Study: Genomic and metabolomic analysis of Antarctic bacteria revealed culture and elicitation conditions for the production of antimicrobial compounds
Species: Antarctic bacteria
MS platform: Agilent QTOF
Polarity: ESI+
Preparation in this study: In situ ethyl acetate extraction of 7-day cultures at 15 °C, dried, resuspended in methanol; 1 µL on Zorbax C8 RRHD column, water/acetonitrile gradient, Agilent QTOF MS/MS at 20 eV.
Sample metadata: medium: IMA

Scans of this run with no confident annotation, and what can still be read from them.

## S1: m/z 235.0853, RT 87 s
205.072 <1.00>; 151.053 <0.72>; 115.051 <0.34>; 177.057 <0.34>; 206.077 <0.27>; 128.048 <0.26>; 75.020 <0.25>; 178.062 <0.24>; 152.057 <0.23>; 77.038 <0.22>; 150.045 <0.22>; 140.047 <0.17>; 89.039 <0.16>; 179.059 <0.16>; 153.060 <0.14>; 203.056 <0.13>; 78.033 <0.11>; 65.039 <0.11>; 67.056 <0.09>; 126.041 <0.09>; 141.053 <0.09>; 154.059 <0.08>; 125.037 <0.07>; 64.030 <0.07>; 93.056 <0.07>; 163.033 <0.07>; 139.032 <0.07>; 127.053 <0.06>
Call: Tentatively 1,3-Diphenylurea, O=C(Nc1ccccc1)Nc1ccccc1 or a related isomer (C13H12N2O, [M+Na]+). A better scan would help confirm this. Estimated probability 0.68.
Peaks:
205.072: C12H10N2Na+ (CH2O lost)
203.056: C12H8N2Na+ (CH4O lost)
178.062: C11H9NNa+ (C2H3NO lost)
127.053: C10H7+ (C3H5N2NaO lost)
89.039: C7H5+ (C6H7N2NaO lost)
78.033: C5H4N+ (C8H8NNaO lost)
77.038: C6H5+ (C7H7N2NaO lost)
65.039: C5H5+ (C8H7N2NaO lost)
Structure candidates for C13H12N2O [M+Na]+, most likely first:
1,3-Diphenylurea, O=C(Nc1ccccc1)Nc1ccccc1 0.36
2-[(E)-(phenylhydrazinylidene)methyl]phenol, Oc1ccccc1C=NNc1ccccc1 0.10
none of these 0.54

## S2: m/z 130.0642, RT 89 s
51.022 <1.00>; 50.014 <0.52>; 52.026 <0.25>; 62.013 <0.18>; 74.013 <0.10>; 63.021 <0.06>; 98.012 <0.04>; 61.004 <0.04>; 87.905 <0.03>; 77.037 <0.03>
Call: The ion is C9H8N+. A better scan would help confirm this. Estimated probability 0.96.
Peaks:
63.021: C5H3+ (C4H5N lost)
51.022: C4H3+ (C5H5N lost)

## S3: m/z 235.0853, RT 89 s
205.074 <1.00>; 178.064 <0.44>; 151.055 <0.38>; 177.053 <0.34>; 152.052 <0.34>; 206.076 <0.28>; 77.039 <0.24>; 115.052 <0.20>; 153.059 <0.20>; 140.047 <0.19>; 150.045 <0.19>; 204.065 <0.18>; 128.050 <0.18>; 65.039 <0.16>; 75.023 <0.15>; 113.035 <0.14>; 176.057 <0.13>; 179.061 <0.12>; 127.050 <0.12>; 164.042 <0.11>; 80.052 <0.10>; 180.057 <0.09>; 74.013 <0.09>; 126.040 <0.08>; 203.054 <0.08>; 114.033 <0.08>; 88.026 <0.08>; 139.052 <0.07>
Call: C15H11N2O+; most likely C15H10N2O as [M+H]+. No structure assigned. A better scan would help confirm this. Estimated probability 0.75.
Peaks:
205.074: C14H9N2+ (CH2O lost)
179.061: C12H7N2+ (C3H4O lost)
178.064: C13H8N+ (C2H3NO lost)
151.055: C12H7+ (C3H4N2O lost)
139.052: C11H7+ (C4H4N2O lost)
128.050: C9H6N+ (C6H5NO lost)
77.039: C6H5+ (C9H6N2O lost)
65.039: C5H5+ (C10H6N2O lost)

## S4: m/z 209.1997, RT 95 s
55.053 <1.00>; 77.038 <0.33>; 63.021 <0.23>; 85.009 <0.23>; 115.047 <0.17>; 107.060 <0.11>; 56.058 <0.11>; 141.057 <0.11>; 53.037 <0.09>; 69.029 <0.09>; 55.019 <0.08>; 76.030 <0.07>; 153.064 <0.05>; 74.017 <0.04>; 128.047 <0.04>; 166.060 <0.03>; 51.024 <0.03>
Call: The ion is C13H25N2+. A better scan would help confirm this. Estimated probability 0.96.
Peaks:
77.038: C6H5+ (C7H20N2 lost)
63.021: C5H3+ (C8H22N2 lost)
55.053: C4H7+ (C9H18N2 lost)
53.037: C4H5+ (C9H20N2 lost)
Structure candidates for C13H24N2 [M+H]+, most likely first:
N,N'-dicyclohexylmethanimidamide, C(=NC1CCCCC1)NC1CCCCC1 0.13
none of these 0.87

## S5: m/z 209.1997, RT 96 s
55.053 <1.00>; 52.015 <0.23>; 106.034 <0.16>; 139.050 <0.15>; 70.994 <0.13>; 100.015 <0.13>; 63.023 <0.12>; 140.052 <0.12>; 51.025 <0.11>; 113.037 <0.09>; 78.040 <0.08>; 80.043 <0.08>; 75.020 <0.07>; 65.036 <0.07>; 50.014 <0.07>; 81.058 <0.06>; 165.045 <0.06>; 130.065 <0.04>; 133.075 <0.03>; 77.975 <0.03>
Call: The ion is C13H25N2+. A better scan would help confirm this. Estimated probability 0.96.
Peaks:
63.023: C5H3+ (C8H22N2 lost)
55.053: C4H7+ (C9H18N2 lost)

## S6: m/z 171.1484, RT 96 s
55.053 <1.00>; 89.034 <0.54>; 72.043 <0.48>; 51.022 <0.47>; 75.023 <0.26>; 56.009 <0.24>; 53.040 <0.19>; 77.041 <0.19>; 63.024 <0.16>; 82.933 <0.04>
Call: Ion formula probably C9H19N2O+. Estimated probability 0.69.
Peaks:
72.043: C3H6NO+ (C6H13N lost)
55.053: C4H7+ (C5H12N2O lost)
53.040: C4H5+ (C5H14N2O lost)
51.022: C4H3+ (C5H16N2O lost)

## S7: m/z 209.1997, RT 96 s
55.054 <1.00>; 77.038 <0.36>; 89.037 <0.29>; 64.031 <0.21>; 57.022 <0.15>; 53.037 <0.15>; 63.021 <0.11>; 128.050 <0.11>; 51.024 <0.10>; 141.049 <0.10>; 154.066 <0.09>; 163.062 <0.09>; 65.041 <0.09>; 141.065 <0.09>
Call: The ion is C13H25N2+. A better scan would help confirm this. Estimated probability 0.96.
Peaks:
89.037: C7H5+ (C6H20N2 lost)
77.038: C6H5+ (C7H20N2 lost)
55.054: C4H7+ (C9H18N2 lost)
53.037: C4H5+ (C9H20N2 lost)
51.024: C4H3+ (C9H22N2 lost)
Structure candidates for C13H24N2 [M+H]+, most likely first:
N,N'-dicyclohexylmethanimidamide, C(=NC1CCCCC1)NC1CCCCC1 0.13
none of these 0.87

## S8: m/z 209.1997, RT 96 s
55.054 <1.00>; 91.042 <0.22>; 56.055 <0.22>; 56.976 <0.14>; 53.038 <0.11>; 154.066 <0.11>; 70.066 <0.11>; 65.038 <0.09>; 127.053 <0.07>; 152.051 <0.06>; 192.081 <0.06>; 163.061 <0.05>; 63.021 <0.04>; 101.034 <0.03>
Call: The ion is C13H25N2+. A better scan would help confirm this. Estimated probability 0.96.
Peaks:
70.066: C4H8N+ (C9H17N lost)
65.038: C5H5+ (C8H20N2 lost)
55.054: C4H7+ (C9H18N2 lost)
53.038: C4H5+ (C9H20N2 lost)
Structure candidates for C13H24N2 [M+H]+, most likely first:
N,N'-dicyclohexylmethanimidamide, C(=NC1CCCCC1)NC1CCCCC1 0.13
none of these 0.87

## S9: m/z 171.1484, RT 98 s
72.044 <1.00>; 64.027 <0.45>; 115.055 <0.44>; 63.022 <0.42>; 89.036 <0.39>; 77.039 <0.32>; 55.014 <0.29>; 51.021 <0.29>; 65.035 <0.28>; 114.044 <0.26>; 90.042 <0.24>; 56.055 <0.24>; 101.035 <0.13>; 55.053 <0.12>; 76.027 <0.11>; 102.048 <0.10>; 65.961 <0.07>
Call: The ion is C9H19N2O+. A better scan would help confirm this. Some main peaks are unassigned, so the spectrum may be mixed.

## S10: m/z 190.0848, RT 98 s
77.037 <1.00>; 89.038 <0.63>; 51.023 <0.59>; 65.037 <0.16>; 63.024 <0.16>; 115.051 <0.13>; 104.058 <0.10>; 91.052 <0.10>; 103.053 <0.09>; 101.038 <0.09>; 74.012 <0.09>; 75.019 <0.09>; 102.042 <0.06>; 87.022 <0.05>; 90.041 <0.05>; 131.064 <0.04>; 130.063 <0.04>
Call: Ion formula probably C11H12NO2+. Estimated probability 0.69.
Peaks:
130.063: C9H8N+ (C2H4O2 lost)
103.053: C8H7+ (C3H5NO2 lost)
101.038: C8H5+ (C3H7NO2 lost)
91.052: C7H7+ (C4H5NO2 lost)
89.038: C7H5+ (C4H7NO2 lost)
65.037: C5H5+ (C6H7NO2 lost)
63.024: C5H3+ (C6H9NO2 lost)
51.023: C4H3+ (C7H9NO2 lost)

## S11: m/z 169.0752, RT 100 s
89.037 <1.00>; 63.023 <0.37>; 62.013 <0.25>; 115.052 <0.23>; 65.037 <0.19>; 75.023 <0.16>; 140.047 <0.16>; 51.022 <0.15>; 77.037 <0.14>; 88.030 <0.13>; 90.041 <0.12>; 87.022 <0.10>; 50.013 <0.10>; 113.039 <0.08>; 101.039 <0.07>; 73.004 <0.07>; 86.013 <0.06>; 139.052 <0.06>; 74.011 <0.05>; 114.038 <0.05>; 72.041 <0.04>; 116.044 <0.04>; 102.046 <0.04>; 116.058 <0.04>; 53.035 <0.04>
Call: Tentatively Norharman, c1ccc2c(c1)[nH]c1cnccc12 (C11H8N2, [M+H]+). Estimated probability 0.52.
Peaks:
115.052: C9H7+ (C2H2N2 lost)
113.039: C9H5+ (C2H4N2 lost)
101.039: C8H5+ (C3H4N2 lost)
89.037: C7H5+ (C4H4N2 lost)
77.037: C6H5+ (C5H4N2 lost)
65.037: C5H5+ (C6H4N2 lost)
63.023: C5H3+ (C6H6N2 lost)
51.022: C4H3+ (C7H6N2 lost)
Structure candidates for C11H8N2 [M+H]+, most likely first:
Norharman, c1ccc2c(c1)[nH]c1cnccc12 0.52
C1=Cc2c[nH]c3cccc(c23)C=N1 0.04
none of these 0.44

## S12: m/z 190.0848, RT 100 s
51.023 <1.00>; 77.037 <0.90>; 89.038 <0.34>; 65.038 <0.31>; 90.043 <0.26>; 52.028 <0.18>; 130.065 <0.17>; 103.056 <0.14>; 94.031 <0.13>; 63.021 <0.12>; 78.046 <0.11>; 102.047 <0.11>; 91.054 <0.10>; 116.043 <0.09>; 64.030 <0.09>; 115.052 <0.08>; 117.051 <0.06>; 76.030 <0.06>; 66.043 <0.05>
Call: Ion formula probably C11H12NO2+. Estimated probability 0.69.
Peaks:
130.065: C9H8N+ (C2H4O2 lost)
115.052: C9H7+ (C2H5NO2 lost)
91.054: C7H7+ (C4H5NO2 lost)
89.038: C7H5+ (C4H7NO2 lost)
77.037: C6H5+ (C5H7NO2 lost)
65.038: C5H5+ (C6H7NO2 lost)
63.021: C5H3+ (C6H9NO2 lost)
51.023: C4H3+ (C7H9NO2 lost)

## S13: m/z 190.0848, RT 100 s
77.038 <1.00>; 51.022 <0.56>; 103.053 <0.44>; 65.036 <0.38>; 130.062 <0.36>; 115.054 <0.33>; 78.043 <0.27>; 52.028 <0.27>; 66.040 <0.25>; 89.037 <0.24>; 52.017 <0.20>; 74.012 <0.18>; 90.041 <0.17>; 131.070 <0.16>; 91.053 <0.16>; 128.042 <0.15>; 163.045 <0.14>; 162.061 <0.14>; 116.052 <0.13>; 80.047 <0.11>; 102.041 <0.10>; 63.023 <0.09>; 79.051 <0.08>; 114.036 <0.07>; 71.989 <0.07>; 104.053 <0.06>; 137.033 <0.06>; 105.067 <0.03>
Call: Ion formula probably C11H12NO2+. Another ion of the same compound would help confirm this. Estimated probability 0.90.
Peaks:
115.054: C9H7+ (C2H5NO2 lost)
103.053: C8H7+ (C3H5NO2 lost)
91.053: C7H7+ (C4H5NO2 lost)
89.037: C7H5+ (C4H7NO2 lost)
77.038: C6H5+ (C5H7NO2 lost)
63.023: C5H3+ (C6H9NO2 lost)
51.022: C4H3+ (C7H9NO2 lost)

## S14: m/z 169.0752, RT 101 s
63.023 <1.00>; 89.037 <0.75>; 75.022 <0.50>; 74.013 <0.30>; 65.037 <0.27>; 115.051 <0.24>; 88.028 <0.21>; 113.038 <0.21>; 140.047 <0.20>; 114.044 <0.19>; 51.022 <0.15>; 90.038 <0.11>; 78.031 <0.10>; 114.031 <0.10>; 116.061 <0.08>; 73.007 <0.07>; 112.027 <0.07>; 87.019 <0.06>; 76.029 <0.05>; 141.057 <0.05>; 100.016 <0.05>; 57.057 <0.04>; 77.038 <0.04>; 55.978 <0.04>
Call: Tentatively Norharman, c1ccc2c(c1)[nH]c1cnccc12 (C11H8N2, [M+H]+). Estimated probability 0.52.
Peaks:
140.047: C10H6N+ (CH3N lost)
113.038: C9H5+ (C2H4N2 lost)
89.037: C7H5+ (C4H4N2 lost)
65.037: C5H5+ (C6H4N2 lost)
63.023: C5H3+ (C6H6N2 lost)
51.022: C4H3+ (C7H6N2 lost)
Structure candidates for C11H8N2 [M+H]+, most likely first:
Norharman, c1ccc2c(c1)[nH]c1cnccc12 0.52
C1=Cc2c[nH]c3cccc(c23)C=N1 0.04
none of these 0.44

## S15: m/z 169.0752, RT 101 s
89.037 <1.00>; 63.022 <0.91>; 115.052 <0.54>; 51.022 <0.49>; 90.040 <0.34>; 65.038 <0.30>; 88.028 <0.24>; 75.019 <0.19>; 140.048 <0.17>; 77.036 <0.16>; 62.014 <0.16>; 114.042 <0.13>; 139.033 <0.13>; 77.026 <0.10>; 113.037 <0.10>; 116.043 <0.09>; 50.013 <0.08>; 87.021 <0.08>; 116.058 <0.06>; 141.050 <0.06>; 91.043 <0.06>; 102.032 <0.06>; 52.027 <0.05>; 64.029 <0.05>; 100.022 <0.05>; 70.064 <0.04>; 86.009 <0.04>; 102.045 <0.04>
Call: Tentatively Norharman, c1ccc2c(c1)[nH]c1cnccc12 (C11H8N2, [M+H]+). Estimated probability 0.52.
Peaks:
140.048: C10H6N+ (CH3N lost)
113.037: C9H5+ (C2H4N2 lost)
102.032: C7H4N+ (C4H5N lost)
89.037: C7H5+ (C4H4N2 lost)
65.038: C5H5+ (C6H4N2 lost)
63.022: C5H3+ (C6H6N2 lost)
51.022: C4H3+ (C7H6N2 lost)
Structure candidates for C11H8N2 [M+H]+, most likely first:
Norharman, c1ccc2c(c1)[nH]c1cnccc12 0.52
C1=Cc2c[nH]c3cccc(c23)C=N1 0.04
none of these 0.44

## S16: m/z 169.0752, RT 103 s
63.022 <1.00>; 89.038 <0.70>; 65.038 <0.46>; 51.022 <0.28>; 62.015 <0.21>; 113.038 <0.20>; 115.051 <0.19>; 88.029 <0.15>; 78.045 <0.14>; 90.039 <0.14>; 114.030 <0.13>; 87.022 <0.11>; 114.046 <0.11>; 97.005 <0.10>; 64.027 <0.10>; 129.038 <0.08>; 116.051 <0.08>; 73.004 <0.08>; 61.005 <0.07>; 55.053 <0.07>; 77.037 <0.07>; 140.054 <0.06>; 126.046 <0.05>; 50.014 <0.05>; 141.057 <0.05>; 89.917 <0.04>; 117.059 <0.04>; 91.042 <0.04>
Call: Tentatively Norharman, c1ccc2c(c1)[nH]c1cnccc12 (C11H8N2, [M+H]+). Estimated probability 0.51.
Peaks:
113.038: C9H5+ (C2H4N2 lost)
89.038: C7H5+ (C4H4N2 lost)
77.037: C6H5+ (C5H4N2 lost)
65.038: C5H5+ (C6H4N2 lost)
63.022: C5H3+ (C6H6N2 lost)
51.022: C4H3+ (C7H6N2 lost)
Structure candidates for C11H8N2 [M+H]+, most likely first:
Norharman, c1ccc2c(c1)[nH]c1cnccc12 0.51
C1=Cc2c[nH]c3cccc(c23)C=N1 0.04
none of these 0.45

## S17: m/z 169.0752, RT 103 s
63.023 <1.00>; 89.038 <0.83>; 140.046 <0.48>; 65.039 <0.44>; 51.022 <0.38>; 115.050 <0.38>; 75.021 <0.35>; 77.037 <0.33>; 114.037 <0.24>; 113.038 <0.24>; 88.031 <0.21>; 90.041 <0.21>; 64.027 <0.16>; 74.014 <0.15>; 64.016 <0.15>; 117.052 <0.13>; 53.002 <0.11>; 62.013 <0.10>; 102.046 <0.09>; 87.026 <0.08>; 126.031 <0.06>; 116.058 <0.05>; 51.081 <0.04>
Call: Tentatively Norharman, c1ccc2c(c1)[nH]c1cnccc12 (C11H8N2, [M+H]+). Estimated probability 0.52.
Peaks:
113.038: C9H5+ (C2H4N2 lost)
89.038: C7H5+ (C4H4N2 lost)
77.037: C6H5+ (C5H4N2 lost)
65.039: C5H5+ (C6H4N2 lost)
63.023: C5H3+ (C6H6N2 lost)
51.022: C4H3+ (C7H6N2 lost)
Structure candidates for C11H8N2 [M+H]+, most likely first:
Norharman, c1ccc2c(c1)[nH]c1cnccc12 0.52
C1=Cc2c[nH]c3cccc(c23)C=N1 0.04
none of these 0.44

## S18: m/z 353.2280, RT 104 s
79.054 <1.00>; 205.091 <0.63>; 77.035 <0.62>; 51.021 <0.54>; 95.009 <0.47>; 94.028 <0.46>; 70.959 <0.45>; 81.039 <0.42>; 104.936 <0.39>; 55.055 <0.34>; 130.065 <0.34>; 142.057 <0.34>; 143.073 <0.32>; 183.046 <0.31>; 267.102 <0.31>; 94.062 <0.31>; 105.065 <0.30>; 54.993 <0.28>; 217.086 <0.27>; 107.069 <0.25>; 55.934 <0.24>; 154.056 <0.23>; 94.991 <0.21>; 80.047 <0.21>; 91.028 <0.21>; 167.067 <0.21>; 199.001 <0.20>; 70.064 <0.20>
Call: Fragments with one fitting formula: 130.065 C9H8N+, 107.069 C4H11O3+, 70.064 C4H8N+, 55.055 C4H7+. Commonly read as 130.065 (indole methylene), 70.064 (proline immonium), though other structures fit.

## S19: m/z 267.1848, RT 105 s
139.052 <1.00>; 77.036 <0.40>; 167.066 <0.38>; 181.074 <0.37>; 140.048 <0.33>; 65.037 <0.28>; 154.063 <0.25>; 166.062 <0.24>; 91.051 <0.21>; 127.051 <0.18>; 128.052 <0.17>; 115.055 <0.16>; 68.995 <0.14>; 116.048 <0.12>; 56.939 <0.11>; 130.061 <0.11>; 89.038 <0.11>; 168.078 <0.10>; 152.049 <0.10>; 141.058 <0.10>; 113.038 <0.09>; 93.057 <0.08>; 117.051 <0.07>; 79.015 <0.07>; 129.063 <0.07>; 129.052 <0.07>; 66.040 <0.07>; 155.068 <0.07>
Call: Reads as calcium adduct ion (CaC14H29NO+). Estimated probability 0.55.
